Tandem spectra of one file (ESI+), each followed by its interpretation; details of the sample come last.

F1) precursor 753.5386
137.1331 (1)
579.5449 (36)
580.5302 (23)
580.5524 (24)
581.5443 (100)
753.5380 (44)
Formula candidates: C41H79NaO8P+ (100% of fragment height). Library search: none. It comes off at 372 s.

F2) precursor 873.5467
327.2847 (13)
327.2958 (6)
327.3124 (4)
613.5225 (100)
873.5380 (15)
Tentatively the lipid PI 37:4 (C46H81O13P, [M+H]+). It comes off at 332 s.
Annotated peaks: 613.5225 C40H69O4+

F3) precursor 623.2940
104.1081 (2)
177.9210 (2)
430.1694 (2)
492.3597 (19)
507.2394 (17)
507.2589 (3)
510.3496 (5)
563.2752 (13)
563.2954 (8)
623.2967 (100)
Neutral losses: C2H4O2 to 563.2752. Small ions: 104.1081 C5H14NO+. No formula scored well. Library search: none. It comes off at 115 s.

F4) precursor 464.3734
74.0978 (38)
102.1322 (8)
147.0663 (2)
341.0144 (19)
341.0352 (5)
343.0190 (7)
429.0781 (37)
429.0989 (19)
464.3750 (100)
Reads as siloxane background ion. A better scan would help confirm this. It comes off at 210 s.

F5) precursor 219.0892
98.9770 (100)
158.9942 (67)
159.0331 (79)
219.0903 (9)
Reads as metal adduct ion. It comes off at 404 s.

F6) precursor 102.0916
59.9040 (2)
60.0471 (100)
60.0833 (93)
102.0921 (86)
Best ion formula, uncertain: C5H12NO+. It comes off at 382 s.

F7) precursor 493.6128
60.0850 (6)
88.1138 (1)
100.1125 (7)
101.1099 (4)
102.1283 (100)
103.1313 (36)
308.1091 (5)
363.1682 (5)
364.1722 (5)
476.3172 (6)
Small ions: 102.1283 C6H16N+, 100.1125 C6H14N+. No formula scored well. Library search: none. It comes off at 321 s.

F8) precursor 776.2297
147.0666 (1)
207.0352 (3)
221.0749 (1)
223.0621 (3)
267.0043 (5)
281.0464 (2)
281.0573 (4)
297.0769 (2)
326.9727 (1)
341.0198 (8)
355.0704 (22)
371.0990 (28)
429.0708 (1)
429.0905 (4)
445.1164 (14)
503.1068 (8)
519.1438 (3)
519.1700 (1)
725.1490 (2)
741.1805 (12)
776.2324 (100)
Reads as siloxane background ion. It comes off at 333 s.

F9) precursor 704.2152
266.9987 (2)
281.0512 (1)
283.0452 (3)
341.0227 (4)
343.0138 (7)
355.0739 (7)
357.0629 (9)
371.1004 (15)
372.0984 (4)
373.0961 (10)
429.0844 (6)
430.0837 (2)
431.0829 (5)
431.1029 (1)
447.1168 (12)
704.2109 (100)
Formula candidates: C33H38NO16+ (100% of fragment height). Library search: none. It comes off at 289 s.

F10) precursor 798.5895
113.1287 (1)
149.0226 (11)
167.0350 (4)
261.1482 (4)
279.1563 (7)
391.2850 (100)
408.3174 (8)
Best ion formula, uncertain: C48H80NO8+. This ion alone may not settle the call. It comes off at 254 s.
Annotated peaks: 391.2850 C24H39O4+; 149.0226 C8H5O3+

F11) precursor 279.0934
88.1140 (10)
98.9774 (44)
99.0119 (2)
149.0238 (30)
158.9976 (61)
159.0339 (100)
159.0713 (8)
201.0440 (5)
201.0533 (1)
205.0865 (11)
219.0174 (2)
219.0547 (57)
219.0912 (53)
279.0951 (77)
Reads as metal adduct ion. It comes off at 389 s.

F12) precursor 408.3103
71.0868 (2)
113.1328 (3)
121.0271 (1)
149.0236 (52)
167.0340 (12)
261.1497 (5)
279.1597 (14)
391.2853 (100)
C24H42NO4+; most likely C24H38O4 as [M+NH4]+. No structure assigned. Class: Benzene and substituted derivatives. It comes off at 251 s.
Structure candidates for C24H38O4 [M+NH4]+, most likely first: 0.30 Bis(2-ethylhexyl) terephthalate, CCCCC(CC)COC(=O)c1ccc(C(=O)OCC(CC)CCCC)cc1; 0.09 bis(2-ethylhexyl) benzene-1,3-dicarboxylate, CCCCC(CC)COC(=O)c1cccc(C(=O)OCC(CC)CCCC)c1; 0.06 dioctyl benzene-1,4-dicarboxylate, CCCCCCCCOC(=O)c1ccc(C(=O)OCCCCCCCC)cc1; 0.04 bis(6-methylheptyl) benzene-1,3-dicarboxylate, CC(C)CCCCCOC(=O)c1cccc(C(=O)OCCCCCC(C)C)c1; 0.04 dioctyl benzene-1,3-dicarboxylate, CCCCCCCCOC(=O)c1cccc(C(=O)OCCCCCCCC)c1; 0.47 something else
Annotated peaks: 391.2853 C24H39O4+ loss of NH3; 279.1597 C16H23O4+; 167.0340 C8H7O4+; 149.0236 C8H5O3+

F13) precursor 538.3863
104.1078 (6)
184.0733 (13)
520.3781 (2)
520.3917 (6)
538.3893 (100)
Tentatively the lipid LPC 19:0 (C27H56NO7P, [M+H]+). It comes off at 167 s.
Annotated peaks: 538.3893 C27H57NO7P+ precursor; 520.3781 C27H55NO6P+ loss of H2O; 184.0733 C5H15NO4P+; 104.1078 C5H14NO+

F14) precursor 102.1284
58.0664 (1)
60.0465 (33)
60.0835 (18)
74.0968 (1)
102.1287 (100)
Best ion formula, uncertain: C6H16N+. It comes off at 85 s.

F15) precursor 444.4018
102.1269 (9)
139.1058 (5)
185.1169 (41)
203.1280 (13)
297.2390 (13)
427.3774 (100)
Neutral losses: NH3 to 427.3774. Formula candidates: C26H54NO4+ (80% of fragment height). If C26H54NO4+: assigned ions: 427.3774 C26H51O4+, 203.1280 C10H19O4+, 185.1169 C10H17O3+. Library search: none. It comes off at 331 s.

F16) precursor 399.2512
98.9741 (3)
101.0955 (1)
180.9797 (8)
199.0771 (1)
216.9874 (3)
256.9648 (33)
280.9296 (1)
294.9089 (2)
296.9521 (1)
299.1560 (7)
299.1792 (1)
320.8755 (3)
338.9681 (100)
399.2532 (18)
Best ion formula, uncertain: C18H40O7P+. Some main peaks are unassigned, so the spectrum may be mixed. It comes off at 106 s.

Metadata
Organism or sample type: Rattus norvegicus
Sample: run type: standard; method: positive mode; material: lipid standards
Project: Metabolomics Workbench ST000671 - GNPS - LCR/HCR rat mitochondrial study
Keywords: Metabolomics Workbench, ST000671, MS analysis
